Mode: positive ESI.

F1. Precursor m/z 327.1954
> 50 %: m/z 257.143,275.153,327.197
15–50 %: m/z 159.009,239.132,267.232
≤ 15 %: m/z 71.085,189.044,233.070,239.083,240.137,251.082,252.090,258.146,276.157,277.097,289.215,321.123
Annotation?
By mass alone: 71.085 C5H11+. Retention time: 25.3 min.

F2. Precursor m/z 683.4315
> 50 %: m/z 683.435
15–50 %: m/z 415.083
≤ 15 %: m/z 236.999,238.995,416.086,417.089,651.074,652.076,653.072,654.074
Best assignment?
Ion formula probably C35H64NaO11+. This ion alone may not settle the call. Retention time: 25.2 min.

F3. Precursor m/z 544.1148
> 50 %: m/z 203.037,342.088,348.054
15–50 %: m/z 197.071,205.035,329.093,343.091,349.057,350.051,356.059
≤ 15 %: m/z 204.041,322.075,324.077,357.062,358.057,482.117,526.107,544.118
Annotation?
Ranked ion formulas (unconfirmed): C17H27N3O15P+ (score 0.10, explains 100%). Retention time: 25.2 min.

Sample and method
Organism: Pseudomonas aurantiaca
Acquired on: maXis
Preparation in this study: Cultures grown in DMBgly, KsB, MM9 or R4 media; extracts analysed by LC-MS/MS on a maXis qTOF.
Strain: PB-St2
Dataset: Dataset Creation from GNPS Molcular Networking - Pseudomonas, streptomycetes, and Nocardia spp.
Tags: paired omics, Pseudomonas, Nocardia, Streptomycetes
